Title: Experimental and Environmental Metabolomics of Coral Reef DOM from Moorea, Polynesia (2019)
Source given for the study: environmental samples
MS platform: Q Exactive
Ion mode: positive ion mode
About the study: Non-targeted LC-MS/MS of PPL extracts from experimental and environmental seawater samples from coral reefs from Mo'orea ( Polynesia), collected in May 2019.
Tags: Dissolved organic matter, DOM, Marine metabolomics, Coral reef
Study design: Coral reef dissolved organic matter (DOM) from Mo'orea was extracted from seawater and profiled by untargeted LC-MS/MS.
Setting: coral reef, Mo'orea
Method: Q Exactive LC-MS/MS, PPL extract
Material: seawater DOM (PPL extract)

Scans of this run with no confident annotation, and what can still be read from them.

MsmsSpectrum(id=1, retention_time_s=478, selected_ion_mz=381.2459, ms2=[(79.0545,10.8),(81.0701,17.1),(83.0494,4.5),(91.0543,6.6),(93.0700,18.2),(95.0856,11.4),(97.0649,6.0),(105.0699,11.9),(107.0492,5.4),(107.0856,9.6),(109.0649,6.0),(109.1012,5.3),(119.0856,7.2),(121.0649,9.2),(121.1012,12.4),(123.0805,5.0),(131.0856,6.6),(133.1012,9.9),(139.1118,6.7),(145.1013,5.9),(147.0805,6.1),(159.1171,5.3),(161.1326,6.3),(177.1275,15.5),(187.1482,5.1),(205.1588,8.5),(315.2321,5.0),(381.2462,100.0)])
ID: Ranked ion formulas (unconfirmed): C22H37O3S+, score 0.53. Assuming C22H37O3S+: peaks explained: 315.2321 C21H31O2+, 205.1588 C14H21O+, 187.1482 C14H19+, 177.1275 C12H17O+, 161.1326 C12H17+, 159.1171 C12H15+, 147.0805 C10H11O+, 145.1013 C11H13+, 139.1118 C9H15O+, 133.1012 C10H13+, 131.0856 C10H11+, 123.0805 C8H11O+, 121.1012 C9H13+, 121.0649 C8H9O+, 119.0856 C9H11+, 109.1012 C8H13+, 109.0649 C7H9O+, 107.0856 C8H11+, 107.0492 C7H7O+, 105.0699 C8H9+, 97.0649 C6H9O+, 95.0856 C7H11+, 93.0700 C7H9+, 91.0543 C7H7+, 83.0494 C5H7O+, 81.0701 C6H9+, 79.0545 C6H7+.

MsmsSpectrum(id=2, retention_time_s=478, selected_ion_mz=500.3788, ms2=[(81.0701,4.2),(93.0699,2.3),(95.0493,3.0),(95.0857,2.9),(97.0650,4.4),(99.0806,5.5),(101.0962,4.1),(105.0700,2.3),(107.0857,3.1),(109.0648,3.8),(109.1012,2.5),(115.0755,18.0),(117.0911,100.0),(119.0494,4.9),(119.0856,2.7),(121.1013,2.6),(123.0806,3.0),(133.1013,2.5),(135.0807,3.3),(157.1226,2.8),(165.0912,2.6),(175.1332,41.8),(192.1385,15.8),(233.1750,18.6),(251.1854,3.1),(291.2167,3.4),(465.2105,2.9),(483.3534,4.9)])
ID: Likely PPG (8), CC(O)COC(C)COC(C)COC(C)COC(C)COC(C)COC(C)COC(C)CO (C24H50O9, [M+NH4]+). Likely class: Organooxygen compounds. (p = 0.74).
Structure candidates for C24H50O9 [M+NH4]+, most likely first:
- PPG (8), CC(O)COC(C)COC(C)COC(C)COC(C)COC(C)COC(C)COC(C)CO (0.74)
- OCCCOCCCOCCCOCCCOCCCOCCCOCCCOCCCO (0.05)
- CC(O)COC(C)COC(C)COC(C)COCC(C)OCC(C)OCC(C)OCC(C)O (0.04)
- other (0.17)
Fragment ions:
- 81.0701 = C6H9+
- 97.0650 = C6H9O+
- 99.0806 = C6H11O+
- 101.0962 = C6H13O+
- 115.0755 = C6H11O2+
- 117.0911 = C6H13O2+
- 119.0494 = C8H7O+
- 175.1332 = C9H19O3+
- 192.1385 = C12H18NO+
- 233.1750 = C12H25O4+
- 483.3534 = C24H51O9+ loss of NH3

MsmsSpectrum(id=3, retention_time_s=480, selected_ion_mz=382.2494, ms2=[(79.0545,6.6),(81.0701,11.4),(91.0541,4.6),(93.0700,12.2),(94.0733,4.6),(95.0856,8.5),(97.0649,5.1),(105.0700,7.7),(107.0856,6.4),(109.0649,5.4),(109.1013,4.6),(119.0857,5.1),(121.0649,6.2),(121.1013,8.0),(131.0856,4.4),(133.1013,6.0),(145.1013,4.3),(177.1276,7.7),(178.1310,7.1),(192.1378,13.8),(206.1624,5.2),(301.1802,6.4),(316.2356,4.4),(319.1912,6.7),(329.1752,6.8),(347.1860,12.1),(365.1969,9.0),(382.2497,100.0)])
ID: Low-mass fragments fit 145.1013 C11H13+, 133.1013 C10H13+, 131.0856 C10H11+, 121.1013 C9H13+, 121.0649 C8H9O+, 119.0857 C9H11+, 109.1013 C8H13+, 109.0649 C7H9O+, 107.0856 C8H11+, 105.0700 C8H9+, 97.0649 C6H9O+, 95.0856 C7H11+, 93.0700 C7H9+, 91.0541 C7H7+, 81.0701 C6H9+, 79.0545 C6H7+. Often a marker: 91.0541 (benzyl or tropylium); isomers are possible.

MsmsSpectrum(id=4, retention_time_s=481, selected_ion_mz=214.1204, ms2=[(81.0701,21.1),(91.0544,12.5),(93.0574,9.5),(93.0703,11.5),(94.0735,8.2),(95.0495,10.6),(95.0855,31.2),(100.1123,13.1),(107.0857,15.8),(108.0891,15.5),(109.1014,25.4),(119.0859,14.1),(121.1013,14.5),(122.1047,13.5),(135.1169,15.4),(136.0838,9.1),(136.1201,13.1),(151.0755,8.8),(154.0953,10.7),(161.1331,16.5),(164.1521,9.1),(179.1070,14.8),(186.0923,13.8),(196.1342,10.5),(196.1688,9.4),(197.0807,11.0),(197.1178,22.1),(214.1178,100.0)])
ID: Low-mass fragments fit 161.1331 C12H17+, 135.1169 C10H15+, 121.1013 C9H13+, 119.0859 C9H11+, 109.1014 C8H13+, 107.0857 C8H11+, 100.1123 C6H14N+, 95.0855 C7H11+, 95.0495 C6H7O+, 93.0703 C7H9+, 91.0544 C7H7+, 81.0701 C6H9+. Often a marker: 91.0544 (benzyl or tropylium); isomers are possible.

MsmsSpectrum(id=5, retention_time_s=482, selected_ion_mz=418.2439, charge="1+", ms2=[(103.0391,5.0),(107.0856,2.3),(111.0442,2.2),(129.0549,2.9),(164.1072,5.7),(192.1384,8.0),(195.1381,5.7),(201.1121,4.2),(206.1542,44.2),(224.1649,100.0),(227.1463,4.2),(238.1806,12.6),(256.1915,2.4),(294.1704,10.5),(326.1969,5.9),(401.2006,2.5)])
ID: Ion formula probably C20H36NO8+. (p = 0.74).
Fragment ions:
- 103.0391 = C4H7O3+
- 164.1072 = C10H14NO+
- 192.1384 = C12H18NO+
- 195.1381 = C12H19O2+
- 201.1121 = C10H17O4+
- 206.1542 = C13H20NO+
- 224.1649 = C13H22NO2+
- 238.1806 = C14H24NO2+
- 326.1969 = C17H28NO5+ loss of C3H8O3

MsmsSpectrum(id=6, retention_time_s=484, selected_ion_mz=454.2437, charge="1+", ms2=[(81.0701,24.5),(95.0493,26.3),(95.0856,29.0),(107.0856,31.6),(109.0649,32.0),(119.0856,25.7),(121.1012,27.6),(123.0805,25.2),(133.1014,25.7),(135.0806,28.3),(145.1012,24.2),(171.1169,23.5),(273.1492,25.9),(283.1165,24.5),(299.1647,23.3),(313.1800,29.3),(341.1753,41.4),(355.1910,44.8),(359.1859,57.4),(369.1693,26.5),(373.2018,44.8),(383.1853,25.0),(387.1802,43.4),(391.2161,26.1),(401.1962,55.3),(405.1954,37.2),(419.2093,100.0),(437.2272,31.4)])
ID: Ion C23H36NO8+, likely [M+NH4]+ of C23H32O8; structure open. (p = 0.98).
Fragment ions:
- 81.0701 = C6H9+
- 95.0493 = C6H7O+
- 95.0856 = C7H11+
- 107.0856 = C8H11+
- 109.0649 = C7H9O+
- 119.0856 = C9H11+
- 121.1012 = C9H13+
- 123.0805 = C8H11O+
- 133.1014 = C10H13+
- 135.0806 = C9H11O+
- 145.1012 = C11H13+
- 171.1169 = C13H15+
- 273.1492 = C17H21O3+
- 313.1800 = C20H25O3+
- 341.1753 = C21H25O4+
- 355.1910 = C22H27O4+ loss of CH9NO4
- 359.1859 = C21H27O5+ loss of C2H9NO3
- 369.1693 = C22H25O5+ loss of CH11NO3
- 373.2018 = C22H29O5+ loss of CH7NO3
- 383.1853 = C23H27O5+ loss of H9NO3
- 387.1802 = C22H27O6+ loss of CH9NO2
- 401.1962 = C23H29O6+ loss of 2 H2O + NH3

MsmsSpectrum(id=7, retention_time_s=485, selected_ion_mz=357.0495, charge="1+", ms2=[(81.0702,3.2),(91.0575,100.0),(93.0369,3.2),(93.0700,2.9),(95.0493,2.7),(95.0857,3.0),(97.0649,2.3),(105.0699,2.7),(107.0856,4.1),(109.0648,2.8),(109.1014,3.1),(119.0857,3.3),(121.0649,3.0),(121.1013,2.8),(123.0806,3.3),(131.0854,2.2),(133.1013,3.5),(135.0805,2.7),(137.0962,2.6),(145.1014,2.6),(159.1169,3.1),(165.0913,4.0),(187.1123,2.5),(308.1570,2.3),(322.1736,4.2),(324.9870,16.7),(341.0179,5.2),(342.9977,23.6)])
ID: Ranked ion formulas (unconfirmed): C15H18ClN2O2S2+, score 0.81. Top candidate: [M+H]+ of C15H17ClN2O2S2. Assuming C15H18ClN2O2S2+: fragment formulas: 341.0179 C14H14ClN2O2S2+, 165.0913 C10H13O2+, 107.0856 C8H11+, 91.0575 C4H11S+.

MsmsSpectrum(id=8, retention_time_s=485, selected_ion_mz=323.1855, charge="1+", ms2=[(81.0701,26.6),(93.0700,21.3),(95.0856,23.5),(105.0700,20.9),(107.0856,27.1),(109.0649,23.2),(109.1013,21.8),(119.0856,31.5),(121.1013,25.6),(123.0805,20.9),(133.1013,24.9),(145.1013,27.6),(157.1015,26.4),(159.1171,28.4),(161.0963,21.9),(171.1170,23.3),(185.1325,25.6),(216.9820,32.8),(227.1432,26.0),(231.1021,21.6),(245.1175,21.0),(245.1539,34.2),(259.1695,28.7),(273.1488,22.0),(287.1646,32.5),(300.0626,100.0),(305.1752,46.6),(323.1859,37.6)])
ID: Ion C18H27O5+, likely [M+H]+ of C18H26O5; structure open. (p = 0.71).
Fragment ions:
- 81.0701 = C6H9+
- 93.0700 = C7H9+
- 95.0856 = C7H11+
- 105.0700 = C8H9+
- 107.0856 = C8H11+
- 109.0649 = C7H9O+
- 109.1013 = C8H13+
- 119.0856 = C9H11+
- 121.1013 = C9H13+
- 123.0805 = C8H11O+
- 133.1013 = C10H13+
- 145.1013 = C11H13+
- 157.1015 = C12H13+
- 159.1171 = C12H15+
- 161.0963 = C11H13O+
- 171.1170 = C13H15+
- 185.1325 = C14H17+
- 227.1432 = C16H19O+ loss of C2H8O4
- 245.1175 = C15H17O3+ loss of C3H10O2
- 245.1539 = C16H21O2+ loss of C2H6O3
- 259.1695 = C17H23O2+ loss of CH2O2 + H2O
- 273.1488 = C17H21O3+ loss of CH6O2
- 287.1646 = C18H23O3+ loss of 2 H2O
- 305.1752 = C18H25O4+ loss of H2O
- 323.1859 = C18H27O5+ precursor

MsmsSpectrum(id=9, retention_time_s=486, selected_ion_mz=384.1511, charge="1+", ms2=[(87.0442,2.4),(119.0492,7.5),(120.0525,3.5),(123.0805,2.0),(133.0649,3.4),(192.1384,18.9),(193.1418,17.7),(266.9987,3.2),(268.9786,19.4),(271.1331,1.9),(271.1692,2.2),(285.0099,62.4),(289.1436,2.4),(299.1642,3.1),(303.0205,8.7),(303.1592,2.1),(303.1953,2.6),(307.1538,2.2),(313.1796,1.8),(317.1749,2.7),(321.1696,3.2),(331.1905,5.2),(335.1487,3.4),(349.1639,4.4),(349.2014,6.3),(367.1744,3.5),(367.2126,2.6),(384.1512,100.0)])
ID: Likely siloxane background ion. A better scan would help confirm this. (p = 0.93)

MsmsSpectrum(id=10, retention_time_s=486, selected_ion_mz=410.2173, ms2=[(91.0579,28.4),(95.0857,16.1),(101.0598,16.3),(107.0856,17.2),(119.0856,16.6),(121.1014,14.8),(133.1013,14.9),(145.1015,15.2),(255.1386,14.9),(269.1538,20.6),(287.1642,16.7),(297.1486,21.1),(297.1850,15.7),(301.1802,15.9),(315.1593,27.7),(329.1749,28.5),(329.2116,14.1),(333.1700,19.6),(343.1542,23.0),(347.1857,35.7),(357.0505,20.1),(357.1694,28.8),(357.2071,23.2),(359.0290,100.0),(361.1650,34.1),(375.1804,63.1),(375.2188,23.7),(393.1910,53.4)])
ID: Ion C21H32NO7+, likely [M+NH4]+ of C21H28O7; structure open. (p = 0.96).
Fragment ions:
- 95.0857 = C7H11+
- 101.0598 = C5H9O2+
- 107.0856 = C8H11+
- 119.0856 = C9H11+
- 121.1014 = C9H13+
- 133.1013 = C10H13+
- 145.1015 = C11H13+
- 269.1538 = C18H21O2+
- 287.1642 = C18H23O3+
- 297.1486 = C19H21O3+
- 297.1850 = C20H25O2+
- 301.1802 = C19H25O3+
- 315.1593 = C19H23O4+ loss of C2H9NO3
- 329.1749 = C20H25O4+ loss of CH7NO3
- 333.1700 = C19H25O5+ loss of C2H7NO2
- 343.1542 = C20H23O5+ loss of CH9NO2
- 347.1857 = C20H27O5+ loss of CH5NO2
- 357.1694 = C21H25O5+ loss of 2 H2O + NH3
- 361.1650 = C20H25O6+ loss of CH7NO
- 375.1804 = C21H27O6+ loss of H2O + NH3
- 393.1910 = C21H29O7+ loss of NH3

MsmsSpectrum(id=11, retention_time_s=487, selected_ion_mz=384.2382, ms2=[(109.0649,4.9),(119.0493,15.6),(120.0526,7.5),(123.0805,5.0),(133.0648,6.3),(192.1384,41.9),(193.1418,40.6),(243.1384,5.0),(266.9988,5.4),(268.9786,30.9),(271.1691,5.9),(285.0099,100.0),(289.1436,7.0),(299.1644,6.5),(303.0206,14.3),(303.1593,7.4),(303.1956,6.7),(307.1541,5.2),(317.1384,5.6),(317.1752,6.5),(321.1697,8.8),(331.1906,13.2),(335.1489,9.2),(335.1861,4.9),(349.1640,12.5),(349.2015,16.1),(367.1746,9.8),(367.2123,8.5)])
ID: Composition C20H34NO6+; not identified further.

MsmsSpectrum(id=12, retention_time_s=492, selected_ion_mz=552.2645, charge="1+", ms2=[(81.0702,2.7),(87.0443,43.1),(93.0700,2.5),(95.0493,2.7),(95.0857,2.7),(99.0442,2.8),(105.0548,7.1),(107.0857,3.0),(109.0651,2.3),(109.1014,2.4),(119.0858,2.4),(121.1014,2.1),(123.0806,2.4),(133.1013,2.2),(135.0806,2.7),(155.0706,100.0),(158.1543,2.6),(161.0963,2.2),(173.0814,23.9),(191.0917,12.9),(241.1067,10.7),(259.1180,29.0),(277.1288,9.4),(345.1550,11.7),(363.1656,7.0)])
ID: Likely CC(O)CC(=O)OC(C)CC(=O)OC(C)CC(=O)OC(C)CC(=O)OC(C)CC(=O)OC(C)CC(=O)O (C24H38O13, [M+NH4]+). (p = 0.75).
Structure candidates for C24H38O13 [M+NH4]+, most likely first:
- CC(O)CC(=O)OC(C)CC(=O)OC(C)CC(=O)OC(C)CC(=O)OC(C)CC(=O)OC(C)CC(=O)O (0.75)
- other (0.25)
Fragment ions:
- 87.0443 = C4H7O2+
- 105.0548 = C4H9O3+
- 155.0706 = C8H11O3+
- 173.0814 = C8H13O4+
- 191.0917 = C8H15O5+
- 241.1067 = C12H17O5+
- 259.1180 = C12H19O6+
- 277.1288 = C12H21O7+
- 345.1550 = C16H25O8+
- 363.1656 = C16H27O9+

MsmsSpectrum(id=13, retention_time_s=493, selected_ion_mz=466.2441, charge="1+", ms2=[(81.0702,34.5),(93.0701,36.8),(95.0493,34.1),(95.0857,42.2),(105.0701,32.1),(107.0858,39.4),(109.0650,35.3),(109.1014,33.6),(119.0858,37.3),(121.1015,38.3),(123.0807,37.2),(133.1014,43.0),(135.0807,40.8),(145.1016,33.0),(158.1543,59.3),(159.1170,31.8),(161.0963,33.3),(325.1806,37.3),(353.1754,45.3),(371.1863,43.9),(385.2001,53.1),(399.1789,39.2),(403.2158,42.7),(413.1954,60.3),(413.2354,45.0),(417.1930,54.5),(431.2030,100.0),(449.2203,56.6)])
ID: Composition C24H36NO8+; not identified further. (p = 0.99).
Fragment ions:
- 81.0702 = C6H9+
- 93.0701 = C7H9+
- 95.0493 = C6H7O+
- 95.0857 = C7H11+
- 105.0701 = C8H9+
- 107.0858 = C8H11+
- 109.0650 = C7H9O+
- 109.1014 = C8H13+
- 119.0858 = C9H11+
- 121.1015 = C9H13+
- 123.0807 = C8H11O+
- 133.1014 = C10H13+
- 135.0807 = C9H11O+
- 145.1016 = C11H13+
- 158.1543 = C9H20NO+
- 159.1170 = C12H15+
- 161.0963 = C11H13O+
- 325.1806 = C21H25O3+
- 353.1754 = C22H25O4+
- 371.1863 = C22H27O5+ loss of C2H9NO3
- 385.2001 = C23H29O5+ loss of CH7NO3
- 413.1954 = C24H29O6+ loss of 2 H2O + NH3
- 417.1930 = C23H29O7+ loss of CH7NO

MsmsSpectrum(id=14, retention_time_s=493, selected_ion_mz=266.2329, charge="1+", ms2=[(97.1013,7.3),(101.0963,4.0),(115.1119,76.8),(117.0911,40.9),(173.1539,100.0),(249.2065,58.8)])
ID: Likely Tri(propylene glycol) butyl ether, CCCCOCC(C)OCC(C)OCC(C)O (C13H28O4, [M+NH4]+). Likely class: Organooxygen compounds. (p = 0.71).
Structure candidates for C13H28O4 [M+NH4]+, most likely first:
- Tri(propylene glycol) butyl ether, CCCCOCC(C)OCC(C)OCC(C)O (0.71)
- 3-[3-(3-butoxypropoxy)propoxy]propan-1-ol, CCCCOCCCOCCCOCCCO (0.08)
- other (0.21)
Fragment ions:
- 97.1013 = C7H13+
- 115.1119 = C7H15O+ (*C(C)COCCCC)
- 117.0911 = C6H13O2+ (*CC(C)OCC(C)O)
- 173.1539 = C10H21O2+ (*C(C)COC(C)COCCCC)
- 249.2065 = C13H29O4+ loss of NH3

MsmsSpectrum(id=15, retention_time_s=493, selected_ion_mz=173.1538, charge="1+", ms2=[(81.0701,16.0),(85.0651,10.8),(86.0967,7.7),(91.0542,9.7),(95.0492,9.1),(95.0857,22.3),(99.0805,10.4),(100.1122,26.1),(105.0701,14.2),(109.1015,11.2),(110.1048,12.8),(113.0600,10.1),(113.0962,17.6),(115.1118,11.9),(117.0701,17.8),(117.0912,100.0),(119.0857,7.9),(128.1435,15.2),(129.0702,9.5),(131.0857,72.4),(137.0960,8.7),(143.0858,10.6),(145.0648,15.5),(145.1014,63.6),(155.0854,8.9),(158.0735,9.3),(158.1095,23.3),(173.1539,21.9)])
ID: Ion C10H21O2+, likely [M+H]+ of C10H20O2; structure open.
